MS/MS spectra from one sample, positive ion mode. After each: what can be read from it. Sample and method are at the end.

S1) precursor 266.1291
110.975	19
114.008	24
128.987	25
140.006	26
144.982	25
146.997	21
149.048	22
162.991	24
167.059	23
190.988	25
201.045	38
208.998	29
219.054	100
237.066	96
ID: Reads as calcium adduct ion (CaC9H24NO5+). RT = 5.4 min

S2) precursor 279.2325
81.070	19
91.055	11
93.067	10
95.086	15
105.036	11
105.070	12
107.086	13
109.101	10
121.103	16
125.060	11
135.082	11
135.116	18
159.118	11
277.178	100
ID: Best ion formula, uncertain: C18H31O2+. Some main peaks are unassigned, so the spectrum may be mixed. RT = 5.5 min

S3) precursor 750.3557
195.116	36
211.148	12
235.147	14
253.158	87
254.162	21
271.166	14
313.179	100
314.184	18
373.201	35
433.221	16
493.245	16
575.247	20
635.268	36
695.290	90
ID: No annotation. RT = 5.5 min

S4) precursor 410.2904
81.070	10	C6H9+
85.029	11	C4H5O2+
107.085	14	C8H11+
109.102	38	C8H13+
119.085	23	C9H11+
123.117	11	C9H15+
133.100	29	C10H13+
144.103	17	C7H14NO2+
147.118	18
163.147	13
189.164	39	C14H21+
207.175	15	C14H23O+
408.172	12
410.290	100	C23H40NO5+ precursor
ID: Likely formula C23H39NO5 ([M+H]+, ion C23H40NO5+). RT = 5.6 min

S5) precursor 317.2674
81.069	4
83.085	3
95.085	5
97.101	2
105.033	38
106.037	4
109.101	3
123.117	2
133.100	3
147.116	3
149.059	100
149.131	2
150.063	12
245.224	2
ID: Likely formula C18H36O4 ([M+H]+, ion C18H37O4+). RT = 5.7 min

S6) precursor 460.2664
105.069	6	C8H9+
107.084	9
111.043	8	C6H7O2+
119.085	100	C9H11+
120.089	16
125.096	4	C8H13O+
129.053	7	C6H9O3+
135.078	45
136.083	4
149.057	4
163.072	4
282.276	5
457.308	12
458.318	8
ID: Best ion formula, uncertain: C26H38NO6+. A better scan would help confirm this. RT = 5.8 min

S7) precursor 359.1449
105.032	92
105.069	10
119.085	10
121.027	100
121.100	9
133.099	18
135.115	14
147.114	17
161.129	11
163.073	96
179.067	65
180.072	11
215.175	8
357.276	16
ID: Formula candidates: C18H24NaO6+ (score 0.08, explains 92%). By mass alone: 119.085 C9H11+. RT = 5.9 min

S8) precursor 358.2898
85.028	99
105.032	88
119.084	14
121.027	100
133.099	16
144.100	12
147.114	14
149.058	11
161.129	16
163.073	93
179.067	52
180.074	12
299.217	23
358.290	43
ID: Mass differences fit C3H9N to 299.217. By mass alone: 85.028 C4H5O2+. RT = 5.9 min

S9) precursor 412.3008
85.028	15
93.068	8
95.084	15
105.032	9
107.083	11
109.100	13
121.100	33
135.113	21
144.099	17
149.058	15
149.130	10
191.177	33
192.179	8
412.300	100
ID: No confident match or formula. RT = 6.0 min

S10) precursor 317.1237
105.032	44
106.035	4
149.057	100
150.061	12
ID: Best ion formula, uncertain: C14H21O8+. The call may need more than this one scan. Some main peaks are unassigned, so the spectrum may be mixed. RT = 6.0 min

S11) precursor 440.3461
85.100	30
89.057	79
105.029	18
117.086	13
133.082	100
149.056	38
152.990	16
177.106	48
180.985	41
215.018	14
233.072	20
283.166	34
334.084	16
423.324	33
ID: Unassigned. RT = 6.4 min

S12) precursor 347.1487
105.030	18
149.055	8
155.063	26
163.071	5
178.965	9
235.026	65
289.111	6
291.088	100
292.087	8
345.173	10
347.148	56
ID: Best ion formula, uncertain: C19H23O6+. The call may need more than this one scan. RT = 6.5 min

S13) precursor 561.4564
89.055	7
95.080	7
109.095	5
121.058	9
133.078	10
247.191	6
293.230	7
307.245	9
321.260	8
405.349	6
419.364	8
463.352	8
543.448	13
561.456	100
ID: Mass differences fit H2O to 543.448. RT = 6.9 min

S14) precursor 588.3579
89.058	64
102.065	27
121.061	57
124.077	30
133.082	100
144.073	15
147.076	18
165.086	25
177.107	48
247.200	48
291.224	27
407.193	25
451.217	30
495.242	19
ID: By mass alone: 147.076 C5H11N2O3+, 102.065 C3H8N3O+. RT = 6.9 min

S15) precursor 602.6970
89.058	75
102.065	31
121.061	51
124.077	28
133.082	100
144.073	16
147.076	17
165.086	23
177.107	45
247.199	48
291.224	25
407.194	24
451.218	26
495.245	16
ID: By mass alone: 147.076 C5H11N2O3+, 102.065 C3H8N3O+. RT = 6.9 min

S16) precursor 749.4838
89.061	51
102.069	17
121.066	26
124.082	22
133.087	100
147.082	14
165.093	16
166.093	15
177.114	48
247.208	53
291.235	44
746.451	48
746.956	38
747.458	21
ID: By mass alone: 121.066 C8H9O+. RT = 6.9 min

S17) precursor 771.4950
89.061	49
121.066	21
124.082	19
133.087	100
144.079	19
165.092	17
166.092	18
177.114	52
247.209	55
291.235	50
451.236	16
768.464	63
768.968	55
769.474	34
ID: Unassigned. RT = 6.9 min

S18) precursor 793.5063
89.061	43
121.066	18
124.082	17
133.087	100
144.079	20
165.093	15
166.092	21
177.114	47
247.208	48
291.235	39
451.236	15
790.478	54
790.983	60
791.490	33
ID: By mass alone: 121.066 C8H9O+, 89.061 C4H9O2+. Often a marker: 89.061 (polyethylene glycol unit); isomers are possible. RT = 6.9 min

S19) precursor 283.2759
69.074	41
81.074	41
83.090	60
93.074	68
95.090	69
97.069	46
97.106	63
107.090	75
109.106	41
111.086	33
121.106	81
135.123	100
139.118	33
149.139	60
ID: Unassigned. RT = 7.2 min

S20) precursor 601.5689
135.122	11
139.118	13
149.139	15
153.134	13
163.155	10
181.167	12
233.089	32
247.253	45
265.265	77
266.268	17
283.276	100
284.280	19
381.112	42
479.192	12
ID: By mass alone: 163.155 C6H19N4O+, 149.139 C5H17N4O+. RT = 7.2 min

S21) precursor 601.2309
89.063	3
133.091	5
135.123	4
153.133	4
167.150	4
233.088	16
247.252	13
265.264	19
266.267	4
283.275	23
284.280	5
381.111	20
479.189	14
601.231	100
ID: No annotation. RT = 7.2 min

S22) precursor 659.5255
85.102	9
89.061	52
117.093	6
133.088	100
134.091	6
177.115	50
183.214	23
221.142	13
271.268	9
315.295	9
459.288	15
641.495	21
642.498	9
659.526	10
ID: Best ion formula, uncertain: C39H72NaO6+. The call may need more than this one scan. Some main peaks are unassigned, so the spectrum may be mixed. RT = 7.6 min

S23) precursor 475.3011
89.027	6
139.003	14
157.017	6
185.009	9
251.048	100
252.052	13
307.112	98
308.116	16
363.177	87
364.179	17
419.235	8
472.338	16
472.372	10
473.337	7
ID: The ion is C28H44O4P+. A better scan would help confirm this. RT = 8.1 min

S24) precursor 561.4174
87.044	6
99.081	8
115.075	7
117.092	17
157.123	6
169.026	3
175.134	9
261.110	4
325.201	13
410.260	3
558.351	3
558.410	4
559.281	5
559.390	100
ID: By mass alone: 157.123 C9H17O2+, 99.081 C6H11O+, 87.044 C4H7O2+. RT = 8.1 min

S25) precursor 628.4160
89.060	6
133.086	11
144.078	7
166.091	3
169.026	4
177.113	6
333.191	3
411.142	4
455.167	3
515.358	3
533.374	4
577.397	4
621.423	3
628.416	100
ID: By mass alone: 133.086 C6H13O3+, 89.060 C4H9O2+. Often a marker: 133.086 (polyethylene glycol unit), 89.060 (polyethylene glycol unit); isomers are possible. RT = 8.4 min

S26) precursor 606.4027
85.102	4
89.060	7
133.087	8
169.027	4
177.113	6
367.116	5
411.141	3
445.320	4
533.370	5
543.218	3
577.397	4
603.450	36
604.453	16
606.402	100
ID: By mass alone: 89.060 C4H9O2+, 85.102 C6H13+. Often a marker: 89.060 (polyethylene glycol unit); isomers are possible. RT = 8.4 min

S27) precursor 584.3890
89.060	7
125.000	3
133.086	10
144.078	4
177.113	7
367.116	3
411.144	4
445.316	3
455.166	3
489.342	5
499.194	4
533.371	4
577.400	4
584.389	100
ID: By mass alone: 133.086 C6H13O3+, 89.060 C4H9O2+. Often a marker: 133.086 (polyethylene glycol unit), 89.060 (polyethylene glycol unit); isomers are possible. RT = 8.5 min

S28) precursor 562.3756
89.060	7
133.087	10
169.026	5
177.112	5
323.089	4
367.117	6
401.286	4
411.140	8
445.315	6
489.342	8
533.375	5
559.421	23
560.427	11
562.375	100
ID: By mass alone: 89.060 C4H9O2+. Often a marker: 89.060 (polyethylene glycol unit); isomers are possible. RT = 8.5 min

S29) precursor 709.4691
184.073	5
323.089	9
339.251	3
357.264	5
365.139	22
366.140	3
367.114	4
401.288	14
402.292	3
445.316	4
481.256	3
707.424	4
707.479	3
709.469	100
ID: Formula candidates: C43H65O8+ (score 0.14, explains 77%). RT = 8.6 min

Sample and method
Organism or sample type: Homo sapiens
Instrument: maXis
Preparation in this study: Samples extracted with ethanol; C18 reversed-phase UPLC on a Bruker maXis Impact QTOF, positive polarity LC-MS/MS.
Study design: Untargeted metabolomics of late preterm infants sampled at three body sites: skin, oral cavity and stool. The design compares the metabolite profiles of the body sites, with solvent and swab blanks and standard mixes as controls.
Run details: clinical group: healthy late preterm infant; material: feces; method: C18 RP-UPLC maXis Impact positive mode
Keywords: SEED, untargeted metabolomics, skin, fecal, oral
